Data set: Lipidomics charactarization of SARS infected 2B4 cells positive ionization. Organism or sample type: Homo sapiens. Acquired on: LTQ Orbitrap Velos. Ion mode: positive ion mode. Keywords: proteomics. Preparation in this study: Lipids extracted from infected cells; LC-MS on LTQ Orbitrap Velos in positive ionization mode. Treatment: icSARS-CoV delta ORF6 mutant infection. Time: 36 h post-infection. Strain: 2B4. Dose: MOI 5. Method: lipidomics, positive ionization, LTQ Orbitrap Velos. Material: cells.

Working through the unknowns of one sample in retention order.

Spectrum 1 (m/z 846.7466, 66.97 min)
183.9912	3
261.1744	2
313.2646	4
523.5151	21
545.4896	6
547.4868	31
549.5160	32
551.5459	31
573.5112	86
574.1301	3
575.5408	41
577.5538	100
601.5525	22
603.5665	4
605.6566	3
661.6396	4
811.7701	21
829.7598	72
Tentative composition C53H100NO6+.

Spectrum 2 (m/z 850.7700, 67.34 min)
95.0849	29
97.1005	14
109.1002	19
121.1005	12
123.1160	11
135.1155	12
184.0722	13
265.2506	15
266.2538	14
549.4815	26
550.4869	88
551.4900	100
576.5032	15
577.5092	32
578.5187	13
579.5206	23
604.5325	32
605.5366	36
Small ions: 135.1155 C10H15+, 123.1160 C9H15+, 121.1005 C9H13+, 109.1002 C8H13+, 97.1005 C7H13+, 95.0849 C7H11+. Formula: undetermined. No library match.

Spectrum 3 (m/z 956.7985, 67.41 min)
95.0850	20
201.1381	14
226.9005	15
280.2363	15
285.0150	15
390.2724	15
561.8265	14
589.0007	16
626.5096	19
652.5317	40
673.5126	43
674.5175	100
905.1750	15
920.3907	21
Tentative composition C63H106NO5+. This scan alone may not settle the call.

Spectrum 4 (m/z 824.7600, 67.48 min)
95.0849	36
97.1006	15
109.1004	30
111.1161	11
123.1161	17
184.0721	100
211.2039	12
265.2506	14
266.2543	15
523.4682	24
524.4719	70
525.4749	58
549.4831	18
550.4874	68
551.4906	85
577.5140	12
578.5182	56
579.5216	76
Small ions: 123.1161 C9H15+, 111.1161 C8H15+, 109.1004 C8H13+, 97.1006 C7H13+, 95.0849 C7H11+. Formula: undetermined. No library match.

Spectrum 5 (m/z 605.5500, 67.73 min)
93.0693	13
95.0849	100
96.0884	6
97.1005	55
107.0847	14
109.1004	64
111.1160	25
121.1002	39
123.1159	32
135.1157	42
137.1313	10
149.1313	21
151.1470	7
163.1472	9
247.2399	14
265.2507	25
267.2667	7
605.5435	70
Small ions: 163.1472 C12H19+, 151.1470 C11H19+, 149.1313 C11H17+, 137.1313 C10H17+, 135.1157 C10H15+, 123.1159 C9H15+, 121.1002 C9H13+, 111.1160 C8H15+, 109.1004 C8H13+, 107.0847 C8H11+, 97.1005 C7H13+, 95.0849 C7H11+, 93.0693 C7H9+. Formula: undetermined. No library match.

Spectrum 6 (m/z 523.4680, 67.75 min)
95.0849	100	C7H11+
97.1005	24	C7H13+
109.1004	59	C8H13+
111.1159	11	C8H15+
123.1159	33	C9H15+
125.1313	2
137.1314	12	C10H17+
151.1468	4	C11H19+
165.1624	2
211.2042	7	C14H27O+
239.2352	5	C16H31O+
523.4669	15	C33H63O4+ precursor
Tentative composition C33H63O4+.

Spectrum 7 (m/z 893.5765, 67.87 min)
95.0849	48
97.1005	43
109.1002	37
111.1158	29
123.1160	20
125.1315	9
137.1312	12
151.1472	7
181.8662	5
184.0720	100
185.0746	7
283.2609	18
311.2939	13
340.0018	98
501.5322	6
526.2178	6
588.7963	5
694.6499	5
Small ions: 151.1472 C11H19+, 137.1312 C10H17+, 125.1315 C9H17+, 123.1160 C9H15+, 111.1158 C8H15+, 109.1002 C8H13+, 97.1005 C7H13+, 95.0849 C7H11+. Formula: undetermined. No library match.

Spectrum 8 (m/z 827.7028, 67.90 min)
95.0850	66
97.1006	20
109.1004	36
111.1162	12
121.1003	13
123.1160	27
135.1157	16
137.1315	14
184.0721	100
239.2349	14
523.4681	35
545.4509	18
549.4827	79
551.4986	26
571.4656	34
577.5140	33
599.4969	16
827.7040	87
Small ions: 137.1315 C10H17+, 135.1157 C10H15+, 123.1160 C9H15+, 121.1003 C9H13+, 111.1162 C8H15+, 109.1004 C8H13+, 97.1006 C7H13+, 95.0850 C7H11+. Formula: undetermined. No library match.

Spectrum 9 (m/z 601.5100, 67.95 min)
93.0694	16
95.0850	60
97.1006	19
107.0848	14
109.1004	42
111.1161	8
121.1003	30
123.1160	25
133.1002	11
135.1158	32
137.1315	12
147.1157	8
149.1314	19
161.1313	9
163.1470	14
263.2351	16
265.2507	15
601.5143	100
Small ions: 163.1470 C12H19+, 161.1313 C12H17+, 149.1314 C11H17+, 147.1157 C11H15+, 137.1315 C10H17+, 135.1158 C10H15+, 133.1002 C10H13+, 123.1160 C9H15+, 121.1003 C9H13+, 111.1161 C8H15+, 109.1004 C8H13+, 107.0848 C8H11+, 97.1006 C7H13+, 95.0850 C7H11+, 93.0694 C7H9+. Formula: undetermined. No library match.

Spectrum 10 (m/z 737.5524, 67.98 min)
103.0382	34	C4H7O3+
104.0416	5
109.1010	4
133.0847	4
155.0094	10	C3H8O5P+
184.0720	100	C5H15NO4P+
185.0753	31
186.0765	17
211.1315	3
229.1425	4
243.0259	4
247.2052	5
291.2301	4	C19H31O2+
292.2321	6
299.1464	6
341.3013	6	C21H41O3+
495.3992	8
719.7473	6
Probably SM 37:5;O2, C42H77N2O6P, as [M+H]+. This scan alone may not settle the call. Confidence 0.72.

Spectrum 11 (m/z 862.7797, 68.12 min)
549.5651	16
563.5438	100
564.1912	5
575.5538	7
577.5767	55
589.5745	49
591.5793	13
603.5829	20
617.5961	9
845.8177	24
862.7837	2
Composition C54H104NO6+; not identified further. This scan alone may not settle the call.

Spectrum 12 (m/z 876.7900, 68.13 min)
93.0691	22	C7H9+
95.0849	100	C7H11+
96.0881	23
97.1006	40	C7H13+
107.0847	21	C8H11+
109.1005	65	C8H13+
121.1001	44	C9H13+
122.1044	11
123.1156	25	C9H15+
135.1155	32	C10H15+
137.1315	17	C10H17+
149.1314	16	C11H17+
184.0722	29	C9H12O4+•
576.5001	14
577.5087	25
578.5208	17
579.5240	14
603.5203	16
Tentative composition C55H106NO6+.

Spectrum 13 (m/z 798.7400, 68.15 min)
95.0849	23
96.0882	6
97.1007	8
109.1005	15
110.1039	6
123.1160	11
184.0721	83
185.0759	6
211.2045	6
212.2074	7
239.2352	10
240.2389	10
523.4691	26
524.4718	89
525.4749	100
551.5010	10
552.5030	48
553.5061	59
Small ions: 123.1160 C9H15+, 109.1005 C8H13+, 97.1007 C7H13+, 95.0849 C7H11+. Formula: undetermined. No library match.

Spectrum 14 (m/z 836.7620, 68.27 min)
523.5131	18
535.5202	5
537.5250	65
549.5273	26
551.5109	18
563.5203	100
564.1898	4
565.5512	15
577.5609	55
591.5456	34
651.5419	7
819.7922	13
Tentative composition C52H102NO6+. This scan alone may not settle the call.

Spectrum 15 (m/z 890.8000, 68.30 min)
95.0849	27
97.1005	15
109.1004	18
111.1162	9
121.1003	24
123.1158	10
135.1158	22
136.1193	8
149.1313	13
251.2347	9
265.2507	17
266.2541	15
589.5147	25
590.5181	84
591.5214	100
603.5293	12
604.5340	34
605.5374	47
Tentative composition C56H106NO6+. What was isolated is the M+2 isotope of that ion.
